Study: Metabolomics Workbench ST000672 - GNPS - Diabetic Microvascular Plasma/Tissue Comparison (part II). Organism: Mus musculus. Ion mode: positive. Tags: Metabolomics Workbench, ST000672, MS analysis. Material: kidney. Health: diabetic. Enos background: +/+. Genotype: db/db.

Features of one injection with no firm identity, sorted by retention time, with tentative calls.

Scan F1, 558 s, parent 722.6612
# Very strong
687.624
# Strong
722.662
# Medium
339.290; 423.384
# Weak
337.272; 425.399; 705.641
The ion is C45H88NO5+.

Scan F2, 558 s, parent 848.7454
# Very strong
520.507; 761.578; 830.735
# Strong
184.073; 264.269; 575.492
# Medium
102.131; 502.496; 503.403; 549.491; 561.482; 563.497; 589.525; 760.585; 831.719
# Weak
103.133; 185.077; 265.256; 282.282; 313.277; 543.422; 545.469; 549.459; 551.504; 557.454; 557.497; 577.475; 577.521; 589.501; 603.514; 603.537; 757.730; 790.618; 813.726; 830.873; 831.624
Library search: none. No confident formula. Neutral losses: NH3 to 831.719, H2O to 830.735.

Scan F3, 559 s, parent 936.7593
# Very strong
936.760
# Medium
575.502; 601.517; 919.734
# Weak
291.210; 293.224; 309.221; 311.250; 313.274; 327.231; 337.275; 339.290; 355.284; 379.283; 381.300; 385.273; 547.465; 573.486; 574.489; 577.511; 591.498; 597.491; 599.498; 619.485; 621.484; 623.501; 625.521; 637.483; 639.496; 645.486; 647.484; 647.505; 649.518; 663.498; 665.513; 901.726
Tentative composition C59H102NO7+.
Fragment ions: 936.760 precursor; 919.734 C59H99O7+ loss of NH3; 901.726 C59H97O6+ loss of H2O + NH3; 665.513 C43H69O5+; 663.498 C43H67O5+; 649.518 C43H69O4+; 647.505 C43H67O4+; 639.496 C41H67O5+; 637.483 C41H65O5+; 623.501 C41H67O4+; 621.484 C41H65O4+; 601.517 C39H69O4+; 591.498 C37H67O5+; 575.502 C37H67O4+; 573.486 C37H65O4+; 355.284 C21H39O4+; 339.290 C21H39O3+; 337.275 C21H37O3+; 313.274 C19H37O3+; 309.221 C22H29O+

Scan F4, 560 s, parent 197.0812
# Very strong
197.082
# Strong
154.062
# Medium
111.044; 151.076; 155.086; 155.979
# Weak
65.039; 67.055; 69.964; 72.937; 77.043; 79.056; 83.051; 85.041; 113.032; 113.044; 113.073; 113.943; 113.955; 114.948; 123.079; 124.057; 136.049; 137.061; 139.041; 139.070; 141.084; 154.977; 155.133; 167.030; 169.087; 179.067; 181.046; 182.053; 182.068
Tentative composition C10H13O4+.

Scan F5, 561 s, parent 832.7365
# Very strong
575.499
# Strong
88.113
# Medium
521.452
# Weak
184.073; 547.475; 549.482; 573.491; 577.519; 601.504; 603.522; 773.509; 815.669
The ion is C52H98NO6+. This scan alone may not settle the call.

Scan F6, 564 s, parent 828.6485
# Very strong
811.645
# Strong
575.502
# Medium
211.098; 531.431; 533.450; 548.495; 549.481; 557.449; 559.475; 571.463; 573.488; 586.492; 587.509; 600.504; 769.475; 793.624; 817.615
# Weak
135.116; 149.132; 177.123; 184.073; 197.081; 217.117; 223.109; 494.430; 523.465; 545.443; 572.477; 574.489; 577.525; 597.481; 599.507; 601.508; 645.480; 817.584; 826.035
Tentative composition C47H91NO8P+. This scan alone may not settle the call. Estimated probability 0.73.
Fragment ions: 811.645 C47H90NO7P+•; 575.502 C37H67O4+; 573.488 C37H65O4+; 572.477 C33H67NO4P+; 559.475 C36H63O4+; 531.431 C33H57NO4+•; 223.109 C9H20O4P+; 211.098 C14H13NO+•; 197.081 C10H13O4+; 184.073 C5H15NO4P+; 149.132 C11H17+; 135.116 C10H15+

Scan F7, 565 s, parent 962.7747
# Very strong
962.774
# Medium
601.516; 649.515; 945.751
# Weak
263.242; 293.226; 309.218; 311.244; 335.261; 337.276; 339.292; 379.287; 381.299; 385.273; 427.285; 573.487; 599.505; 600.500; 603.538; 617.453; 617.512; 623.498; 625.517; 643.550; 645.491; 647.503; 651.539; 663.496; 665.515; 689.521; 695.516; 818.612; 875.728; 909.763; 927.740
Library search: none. No confident formula. Neutral losses: NH3 to 945.751, H2O + NH3 to 927.740.

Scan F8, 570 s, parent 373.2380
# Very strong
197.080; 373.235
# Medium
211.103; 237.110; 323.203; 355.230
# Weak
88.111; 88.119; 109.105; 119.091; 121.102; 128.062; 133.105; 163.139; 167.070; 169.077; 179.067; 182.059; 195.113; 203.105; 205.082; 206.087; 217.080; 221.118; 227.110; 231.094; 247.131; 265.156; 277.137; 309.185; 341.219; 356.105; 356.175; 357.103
Tentative composition C23H33O4+. This scan alone may not settle the call.

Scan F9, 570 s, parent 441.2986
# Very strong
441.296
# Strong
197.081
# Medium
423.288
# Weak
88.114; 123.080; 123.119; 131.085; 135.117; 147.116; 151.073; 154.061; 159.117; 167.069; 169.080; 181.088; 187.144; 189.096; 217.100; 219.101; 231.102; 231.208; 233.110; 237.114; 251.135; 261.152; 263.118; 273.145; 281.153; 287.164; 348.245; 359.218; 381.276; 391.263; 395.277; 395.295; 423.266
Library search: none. No confident formula. Neutral losses: CH2O2 to 395.295. Low-mass fragments fit 154.061 C6H8N3O2+.

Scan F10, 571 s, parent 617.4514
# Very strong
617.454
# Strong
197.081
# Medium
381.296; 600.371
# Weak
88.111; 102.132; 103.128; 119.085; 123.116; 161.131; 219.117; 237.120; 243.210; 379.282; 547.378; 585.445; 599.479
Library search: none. No confident formula. Low-mass fragments fit 123.116 C9H15+, 88.111 C5H14N+.

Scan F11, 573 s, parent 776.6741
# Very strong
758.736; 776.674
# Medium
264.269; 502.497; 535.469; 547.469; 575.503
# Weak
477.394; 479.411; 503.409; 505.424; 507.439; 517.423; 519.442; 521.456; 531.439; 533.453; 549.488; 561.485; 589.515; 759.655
The ion is C48H90NO6+.

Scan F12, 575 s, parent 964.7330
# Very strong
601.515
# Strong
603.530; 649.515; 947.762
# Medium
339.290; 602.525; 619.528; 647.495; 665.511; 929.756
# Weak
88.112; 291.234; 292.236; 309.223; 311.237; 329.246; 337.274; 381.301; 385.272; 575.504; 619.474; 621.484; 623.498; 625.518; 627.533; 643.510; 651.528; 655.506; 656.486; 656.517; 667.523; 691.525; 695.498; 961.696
Tentative composition C63H98NO6+.

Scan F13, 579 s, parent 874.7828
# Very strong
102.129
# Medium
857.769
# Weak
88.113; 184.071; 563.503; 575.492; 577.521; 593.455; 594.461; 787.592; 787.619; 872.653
Tentative composition C55H104NO6+. Estimated probability 0.76.
Fragment ions: 577.521 C37H69O4+; 563.503 C36H67O4+

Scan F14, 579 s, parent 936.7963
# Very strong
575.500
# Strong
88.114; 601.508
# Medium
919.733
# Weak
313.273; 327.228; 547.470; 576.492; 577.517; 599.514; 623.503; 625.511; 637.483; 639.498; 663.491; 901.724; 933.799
Tentative composition C60H106NO6+. This scan alone may not settle the call.

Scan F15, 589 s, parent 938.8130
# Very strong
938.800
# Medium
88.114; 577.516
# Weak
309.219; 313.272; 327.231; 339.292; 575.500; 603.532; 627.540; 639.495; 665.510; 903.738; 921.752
Tentative composition C60H108NO6+.
Fragment ions: 639.495 C41H67O5+; 577.516 C37H69O4+; 575.500 C37H67O4+
